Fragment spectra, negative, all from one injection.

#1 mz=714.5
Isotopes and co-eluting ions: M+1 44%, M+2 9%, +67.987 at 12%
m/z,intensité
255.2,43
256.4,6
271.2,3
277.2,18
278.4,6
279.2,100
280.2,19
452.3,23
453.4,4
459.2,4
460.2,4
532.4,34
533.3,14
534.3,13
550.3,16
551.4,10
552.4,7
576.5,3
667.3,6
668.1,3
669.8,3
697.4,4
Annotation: Ion formula probably C39H73NO8P-. This spectrum alone may not be enough to confirm it. Elutes at 72.4 min. Collision energy 35.

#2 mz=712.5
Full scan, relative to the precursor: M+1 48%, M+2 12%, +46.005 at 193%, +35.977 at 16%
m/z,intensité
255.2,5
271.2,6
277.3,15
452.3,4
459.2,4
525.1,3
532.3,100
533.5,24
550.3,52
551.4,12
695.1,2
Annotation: Ion formula probably C40H74NO9-. This spectrum alone may not be enough to confirm it. Elutes at 71.2 min. Collision energy 35.

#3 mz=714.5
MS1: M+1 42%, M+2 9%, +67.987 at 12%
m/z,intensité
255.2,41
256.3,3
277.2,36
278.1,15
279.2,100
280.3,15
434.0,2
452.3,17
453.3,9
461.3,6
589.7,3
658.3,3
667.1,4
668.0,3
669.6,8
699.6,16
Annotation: Ion formula probably C39H73NO8P-. This spectrum alone may not be enough to confirm it. Elutes at 75.4 min. Collision energy 35.

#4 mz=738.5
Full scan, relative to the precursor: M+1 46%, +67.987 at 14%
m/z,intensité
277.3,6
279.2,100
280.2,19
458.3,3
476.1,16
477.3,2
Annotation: Ion formula probably C41H73NO8P-. This spectrum alone may not be enough to confirm it. Elutes at 74.8 min. Collision energy 35.

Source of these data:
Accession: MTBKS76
